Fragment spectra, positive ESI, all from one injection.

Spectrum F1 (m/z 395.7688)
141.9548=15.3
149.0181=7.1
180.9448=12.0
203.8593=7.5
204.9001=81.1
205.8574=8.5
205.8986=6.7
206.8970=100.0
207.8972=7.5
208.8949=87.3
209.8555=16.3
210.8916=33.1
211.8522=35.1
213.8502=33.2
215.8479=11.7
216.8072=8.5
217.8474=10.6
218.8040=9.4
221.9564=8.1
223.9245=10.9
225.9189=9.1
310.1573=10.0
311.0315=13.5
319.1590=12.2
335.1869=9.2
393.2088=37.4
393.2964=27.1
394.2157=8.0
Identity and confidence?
Likely inorganic or metal-containing ion. RT 14.6 min.

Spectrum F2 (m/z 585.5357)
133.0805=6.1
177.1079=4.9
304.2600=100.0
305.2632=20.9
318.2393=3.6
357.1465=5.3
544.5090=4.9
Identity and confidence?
The ion is C36H70N2NaO2+. RT 11.4 min.

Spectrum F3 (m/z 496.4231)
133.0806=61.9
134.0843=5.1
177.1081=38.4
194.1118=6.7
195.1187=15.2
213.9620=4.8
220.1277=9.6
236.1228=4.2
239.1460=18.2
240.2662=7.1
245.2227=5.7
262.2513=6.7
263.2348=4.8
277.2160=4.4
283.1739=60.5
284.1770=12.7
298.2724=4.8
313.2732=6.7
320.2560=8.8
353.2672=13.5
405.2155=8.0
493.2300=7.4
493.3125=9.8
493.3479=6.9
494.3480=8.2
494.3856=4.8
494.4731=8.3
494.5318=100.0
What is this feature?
Best ion formula, uncertain: C26H58NO7+. Some main peaks are unassigned, so the spectrum may be mixed. RT 11.3 min.

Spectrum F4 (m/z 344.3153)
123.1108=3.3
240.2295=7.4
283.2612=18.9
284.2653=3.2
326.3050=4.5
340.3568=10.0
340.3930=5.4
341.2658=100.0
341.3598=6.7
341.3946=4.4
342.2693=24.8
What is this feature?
Best ion formula, uncertain: C20H42NO3+. Some main peaks are unassigned, so the spectrum may be mixed. RT 10.5 min.

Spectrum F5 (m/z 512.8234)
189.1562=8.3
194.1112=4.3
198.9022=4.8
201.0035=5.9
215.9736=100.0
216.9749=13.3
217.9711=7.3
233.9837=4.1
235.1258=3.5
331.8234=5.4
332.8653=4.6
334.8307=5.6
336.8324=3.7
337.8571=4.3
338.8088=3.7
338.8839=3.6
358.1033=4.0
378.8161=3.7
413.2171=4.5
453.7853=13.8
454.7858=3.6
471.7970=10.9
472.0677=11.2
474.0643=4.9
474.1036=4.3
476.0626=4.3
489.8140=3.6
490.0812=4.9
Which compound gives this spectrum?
Likely inorganic or metal-containing ion. RT 14.9 min.

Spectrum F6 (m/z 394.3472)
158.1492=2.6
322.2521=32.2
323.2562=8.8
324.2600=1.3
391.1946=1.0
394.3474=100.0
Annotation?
Tentatively DODPA, CC(C)(C)CC(C)(C)c1ccc(Nc2ccc(C(C)(C)CC(C)(C)C)cc2)cc1 or a related isomer (C28H43N, [M+H]+). RT 13.4 min.
Structure candidates for C28H43N [M+H]+, most likely first: DODPA, CC(C)(C)CC(C)(C)c1ccc(Nc2ccc(C(C)(C)CC(C)(C)C)cc2)cc1 0.20; something else 0.80
Fragment ions: 394.3474 C28H44N+ precursor; 322.2521 C23H32N+

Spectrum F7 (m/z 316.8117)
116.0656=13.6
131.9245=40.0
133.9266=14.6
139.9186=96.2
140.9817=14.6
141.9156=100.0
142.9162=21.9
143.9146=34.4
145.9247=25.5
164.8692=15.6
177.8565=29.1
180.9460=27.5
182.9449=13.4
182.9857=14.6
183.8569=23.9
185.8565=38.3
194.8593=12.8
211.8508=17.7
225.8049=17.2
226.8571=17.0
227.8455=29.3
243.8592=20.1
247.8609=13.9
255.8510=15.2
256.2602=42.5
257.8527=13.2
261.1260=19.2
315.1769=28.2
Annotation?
Likely inorganic or metal-containing ion. RT 14.6 min.

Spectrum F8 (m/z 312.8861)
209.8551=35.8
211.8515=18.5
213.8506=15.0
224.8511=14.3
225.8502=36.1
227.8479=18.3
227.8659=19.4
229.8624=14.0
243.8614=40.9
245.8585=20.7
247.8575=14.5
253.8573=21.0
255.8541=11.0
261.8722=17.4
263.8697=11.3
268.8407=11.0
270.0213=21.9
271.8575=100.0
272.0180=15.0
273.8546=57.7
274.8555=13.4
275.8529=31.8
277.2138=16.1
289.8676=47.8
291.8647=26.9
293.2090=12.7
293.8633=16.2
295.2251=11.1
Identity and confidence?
Likely inorganic or metal-containing ion. RT 14.3 min.

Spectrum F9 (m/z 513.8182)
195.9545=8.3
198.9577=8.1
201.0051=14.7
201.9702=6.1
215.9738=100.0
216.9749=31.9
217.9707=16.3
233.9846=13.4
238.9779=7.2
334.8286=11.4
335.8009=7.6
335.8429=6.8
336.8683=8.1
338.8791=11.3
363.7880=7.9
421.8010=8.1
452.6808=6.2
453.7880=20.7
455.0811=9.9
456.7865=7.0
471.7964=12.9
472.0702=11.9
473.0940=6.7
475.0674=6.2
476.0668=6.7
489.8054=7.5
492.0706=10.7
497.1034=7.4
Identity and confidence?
Likely inorganic or metal-containing ion. RT 14.9 min.

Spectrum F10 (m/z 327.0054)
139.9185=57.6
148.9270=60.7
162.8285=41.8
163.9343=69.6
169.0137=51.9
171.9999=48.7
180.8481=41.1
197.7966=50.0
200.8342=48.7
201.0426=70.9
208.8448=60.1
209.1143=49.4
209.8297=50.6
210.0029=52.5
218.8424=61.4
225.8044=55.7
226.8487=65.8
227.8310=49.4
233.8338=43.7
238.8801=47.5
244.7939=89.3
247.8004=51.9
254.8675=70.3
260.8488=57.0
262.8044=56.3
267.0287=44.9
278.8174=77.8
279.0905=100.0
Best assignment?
Likely inorganic or metal-containing ion. RT 15.4 min.

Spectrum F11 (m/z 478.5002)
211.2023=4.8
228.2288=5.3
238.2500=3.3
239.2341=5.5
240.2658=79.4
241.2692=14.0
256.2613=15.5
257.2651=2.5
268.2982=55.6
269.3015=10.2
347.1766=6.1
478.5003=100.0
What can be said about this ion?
Best ion formula, uncertain: C32H64NO+. RT 12.7 min.

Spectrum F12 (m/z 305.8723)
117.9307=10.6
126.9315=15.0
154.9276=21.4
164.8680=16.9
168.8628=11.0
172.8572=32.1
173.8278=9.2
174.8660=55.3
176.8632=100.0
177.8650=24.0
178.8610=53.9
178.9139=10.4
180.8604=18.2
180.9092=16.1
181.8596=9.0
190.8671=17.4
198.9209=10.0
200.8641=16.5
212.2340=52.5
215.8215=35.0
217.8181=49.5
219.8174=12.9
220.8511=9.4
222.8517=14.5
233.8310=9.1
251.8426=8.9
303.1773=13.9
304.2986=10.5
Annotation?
Likely inorganic or metal-containing ion. RT 14.3 min.

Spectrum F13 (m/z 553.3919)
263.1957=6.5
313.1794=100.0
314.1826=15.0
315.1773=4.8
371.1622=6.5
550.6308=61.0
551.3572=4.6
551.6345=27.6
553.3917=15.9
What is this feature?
Best ion formula, uncertain: C30H58NaO5S+. RT 14.0 min.

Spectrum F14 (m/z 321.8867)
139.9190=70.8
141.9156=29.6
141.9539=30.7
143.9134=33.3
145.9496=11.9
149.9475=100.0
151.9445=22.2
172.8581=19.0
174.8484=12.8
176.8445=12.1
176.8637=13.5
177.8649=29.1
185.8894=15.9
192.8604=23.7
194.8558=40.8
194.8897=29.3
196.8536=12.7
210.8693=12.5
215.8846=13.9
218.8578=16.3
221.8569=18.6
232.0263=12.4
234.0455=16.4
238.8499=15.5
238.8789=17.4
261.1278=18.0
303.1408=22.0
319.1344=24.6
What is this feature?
Likely inorganic or metal-containing ion. RT 14.4 min.

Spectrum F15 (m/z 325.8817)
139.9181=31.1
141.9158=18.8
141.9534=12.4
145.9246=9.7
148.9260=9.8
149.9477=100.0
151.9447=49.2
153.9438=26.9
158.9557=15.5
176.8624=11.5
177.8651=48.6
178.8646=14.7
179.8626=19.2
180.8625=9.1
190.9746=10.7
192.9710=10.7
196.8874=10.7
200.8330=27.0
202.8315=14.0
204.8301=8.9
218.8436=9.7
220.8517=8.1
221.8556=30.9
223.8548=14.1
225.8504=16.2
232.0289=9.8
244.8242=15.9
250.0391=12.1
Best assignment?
Likely inorganic or metal-containing ion. RT 14.4 min.

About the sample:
Organism or sample type: Aspergillus nidulans
MS platform: impact II
Method: Bruker impact II
Strain: FGSC A4
Medium: AF6
Study: Aspergillus nidulans FGSC A4 in different media
MassIVE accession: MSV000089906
